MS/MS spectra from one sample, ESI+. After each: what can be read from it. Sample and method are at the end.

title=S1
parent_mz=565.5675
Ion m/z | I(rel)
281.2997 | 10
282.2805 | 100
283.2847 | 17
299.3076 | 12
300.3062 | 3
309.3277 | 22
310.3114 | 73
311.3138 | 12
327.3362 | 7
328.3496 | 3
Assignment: Assigned ions: 327.3362 C20H43N2O+, 310.3114 C20H40NO+, 309.3277 C20H41N2+, 282.2805 C18H36NO+. Likely N-[2-(hexadecanoylamino)ethyl]octadecanamide, CCCCCCCCCCCCCCCCCC(=O)NCCNC(=O)CCCCCCCCCCCCCCC or a close isomer (C36H72N2O2, [M+H]+). Class: Fatty Acyls. Retention time: 587 s.
Possible structures for C36H72N2O2 [M+H]+ (probability): 0.73 N-[2-(hexadecanoylamino)ethyl]octadecanamide, CCCCCCCCCCCCCCCCCC(=O)NCCNC(=O)CCCCCCCCCCCCCCC; 0.27 something else

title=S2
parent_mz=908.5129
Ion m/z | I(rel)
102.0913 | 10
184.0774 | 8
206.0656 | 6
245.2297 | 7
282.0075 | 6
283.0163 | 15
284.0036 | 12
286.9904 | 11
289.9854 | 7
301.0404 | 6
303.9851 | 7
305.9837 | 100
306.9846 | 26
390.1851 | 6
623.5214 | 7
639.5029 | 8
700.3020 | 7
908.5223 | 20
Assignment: No formula scored well. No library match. Retention time: 536 s.

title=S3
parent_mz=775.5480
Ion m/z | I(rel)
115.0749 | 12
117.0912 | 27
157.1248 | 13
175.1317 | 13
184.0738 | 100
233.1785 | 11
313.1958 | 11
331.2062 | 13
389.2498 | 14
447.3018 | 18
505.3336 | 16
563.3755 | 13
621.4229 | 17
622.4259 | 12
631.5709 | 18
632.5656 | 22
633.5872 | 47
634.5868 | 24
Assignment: No formula scored well. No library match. Retention time: 575 s.

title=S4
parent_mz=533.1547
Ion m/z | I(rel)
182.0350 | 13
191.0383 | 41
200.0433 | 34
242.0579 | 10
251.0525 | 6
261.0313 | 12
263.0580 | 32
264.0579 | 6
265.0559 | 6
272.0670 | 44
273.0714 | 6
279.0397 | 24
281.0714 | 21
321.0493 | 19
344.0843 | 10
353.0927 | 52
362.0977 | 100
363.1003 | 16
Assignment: Neutral losses: C6H12O6 to 353.0927. Candidate ion formulas, none certain: C20H29N4O11S+, score 0.16. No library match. Retention time: 16 s.

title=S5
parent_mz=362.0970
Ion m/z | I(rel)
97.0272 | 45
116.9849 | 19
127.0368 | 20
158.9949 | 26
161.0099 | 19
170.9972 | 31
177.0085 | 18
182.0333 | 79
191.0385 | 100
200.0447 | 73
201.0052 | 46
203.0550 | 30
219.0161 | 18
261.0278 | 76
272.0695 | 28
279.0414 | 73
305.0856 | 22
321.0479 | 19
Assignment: Neutral losses: C6H10O5 to 200.0447, C6H12O6 to 182.0333. No formula scored well. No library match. Retention time: 16 s.

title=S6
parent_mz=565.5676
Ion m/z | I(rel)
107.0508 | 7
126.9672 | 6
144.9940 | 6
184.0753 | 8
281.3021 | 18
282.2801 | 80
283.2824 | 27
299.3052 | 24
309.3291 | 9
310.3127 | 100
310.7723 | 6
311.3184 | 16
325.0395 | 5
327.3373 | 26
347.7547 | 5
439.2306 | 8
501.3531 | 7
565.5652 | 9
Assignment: The ion is C36H73N2O2+. This scan alone may not settle the call. Retention time: 546 s.

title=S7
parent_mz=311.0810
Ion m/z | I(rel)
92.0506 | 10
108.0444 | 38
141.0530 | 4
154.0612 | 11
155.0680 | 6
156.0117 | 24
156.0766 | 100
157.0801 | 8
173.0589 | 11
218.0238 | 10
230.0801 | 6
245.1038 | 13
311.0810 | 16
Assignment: Likely Sulfadimethoxine, COc1cc(NS(=O)(=O)c2ccc(N)cc2)nc(OC)n1 (C12H14N4O4S, [M+H]+). Retention time: 231 s.
Possible structures for C12H14N4O4S [M+H]+ (probability): 0.79 Sulfadimethoxine, COc1cc(NS(=O)(=O)c2ccc(N)cc2)nc(OC)n1; 0.09 sulphamoprine, COc1cc(OC)nc(NS(=O)(=O)c2ccc(N)cc2)n1; 0.05 Sulfadoxine, COc1ncnc(NS(=O)(=O)c2ccc(N)cc2)c1OC; 0.07 something else

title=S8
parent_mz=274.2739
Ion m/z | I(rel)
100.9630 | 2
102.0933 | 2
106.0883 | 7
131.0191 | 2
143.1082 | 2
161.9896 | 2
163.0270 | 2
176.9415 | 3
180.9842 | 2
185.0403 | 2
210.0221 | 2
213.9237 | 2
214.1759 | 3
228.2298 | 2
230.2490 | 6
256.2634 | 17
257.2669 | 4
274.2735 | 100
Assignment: Neutral losses: H2O to 256.2634. Fragments: 256.2634 C16H34NO+, 230.2490 C14H32NO+. The ion is C16H36NO2+. Retention time: 318 s.

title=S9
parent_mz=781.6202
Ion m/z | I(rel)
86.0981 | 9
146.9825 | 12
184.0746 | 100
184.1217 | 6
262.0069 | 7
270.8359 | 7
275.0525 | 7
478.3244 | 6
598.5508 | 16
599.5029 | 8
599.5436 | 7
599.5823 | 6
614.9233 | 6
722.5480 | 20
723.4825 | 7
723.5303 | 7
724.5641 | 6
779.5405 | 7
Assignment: Neutral losses: C3H9N to 722.5480. Fragments: 724.5641 C42H79NO6P+, 722.5480 C42H77NO6P+. Best ion formula, uncertain: C45H86N2O6P+. Retention time: 475 s.

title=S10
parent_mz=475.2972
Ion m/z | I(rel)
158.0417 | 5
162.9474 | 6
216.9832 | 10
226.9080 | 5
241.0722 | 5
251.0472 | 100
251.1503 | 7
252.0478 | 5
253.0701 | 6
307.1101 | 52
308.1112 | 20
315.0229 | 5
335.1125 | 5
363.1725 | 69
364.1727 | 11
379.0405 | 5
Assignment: Assigned ions: 363.1725 C20H28O4P+, 251.0472 C12H12O4P+. Ion C28H44O4P+, likely [M+H]+ of C28H43O4P; structure open. Retention time: 492 s.
Possible structures for C28H43O4P [M+H]+ (probability): 0.30 bis(2,4-ditert-butylphenyl) hydrogen phosphate, CC(C)(C)c1ccc(OP(=O)(O)Oc2ccc(C(C)(C)C)cc2C(C)(C)C)c(C(C)(C)C)c1; 0.07 bis(2,6-ditert-butylphenyl) hydrogen phosphate, CC(C)(C)c1cccc(C(C)(C)C)c1OP(=O)(O)Oc1c(C(C)(C)C)cccc1C(C)(C)C; 0.04 CC(C)(C)CC(C)(C)c1ccc(OP(=O)(O)Oc2ccc(C(C)(C)CC(C)(C)C)cc2)cc1; 0.03 bis(3,5-ditert-butylphenyl) hydrogen phosphate, CC(C)(C)c1cc(OP(=O)(O)Oc2cc(C(C)(C)C)cc(C(C)(C)C)c2)cc(C(C)(C)C)c1; 0.56 something else

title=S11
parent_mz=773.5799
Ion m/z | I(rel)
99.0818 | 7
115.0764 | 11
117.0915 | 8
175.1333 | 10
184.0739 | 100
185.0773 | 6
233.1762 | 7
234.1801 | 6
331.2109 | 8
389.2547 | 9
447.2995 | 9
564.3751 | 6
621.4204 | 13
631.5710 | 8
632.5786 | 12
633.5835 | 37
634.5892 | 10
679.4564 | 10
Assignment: Main product ions: 621.4204 C31H62N2O8P+, 447.2995 C22H44N2O5P+, 175.1333 C9H19O3+, 117.0915 C6H13O2+. Ion C42H82N2O8P+, likely [M+NH4]+ of C42H78NO8P; structure open. Class: Glycerophospholipids. Retention time: 577 s.

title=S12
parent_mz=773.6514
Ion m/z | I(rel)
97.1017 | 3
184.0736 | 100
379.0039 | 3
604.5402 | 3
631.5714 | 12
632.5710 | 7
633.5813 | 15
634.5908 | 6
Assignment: Likely the lipid SM 39:1;O2 (C44H89N2O6P, [M+H]+). Retention time: 520 s.

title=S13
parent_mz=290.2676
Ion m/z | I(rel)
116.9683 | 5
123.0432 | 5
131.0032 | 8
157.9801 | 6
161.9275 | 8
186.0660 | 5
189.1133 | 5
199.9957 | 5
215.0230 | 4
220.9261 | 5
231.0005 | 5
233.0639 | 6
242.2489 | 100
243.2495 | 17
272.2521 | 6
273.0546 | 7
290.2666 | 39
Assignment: Best ion formula, uncertain: C16H36NO3+. This scan alone may not settle the call. Retention time: 323 s.

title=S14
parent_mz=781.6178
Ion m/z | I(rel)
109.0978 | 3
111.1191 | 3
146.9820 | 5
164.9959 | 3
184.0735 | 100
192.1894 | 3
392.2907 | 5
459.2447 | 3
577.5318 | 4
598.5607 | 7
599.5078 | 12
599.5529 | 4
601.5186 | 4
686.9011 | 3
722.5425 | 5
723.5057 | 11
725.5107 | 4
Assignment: Best ion formula, uncertain: C43H87N2NaO6P+. Retention time: 517 s.

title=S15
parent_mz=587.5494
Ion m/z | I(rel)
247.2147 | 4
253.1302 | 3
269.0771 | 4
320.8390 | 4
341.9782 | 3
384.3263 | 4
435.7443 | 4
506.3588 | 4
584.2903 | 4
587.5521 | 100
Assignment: The ion is C36H72N2NaO2+. This ion alone may not settle the call. Retention time: 553 s.

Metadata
MS platform: maXis
This injection: run type: blank; method: positive ESI, C18 RP-UPLC, maXis Impact, methanol blank
MassIVE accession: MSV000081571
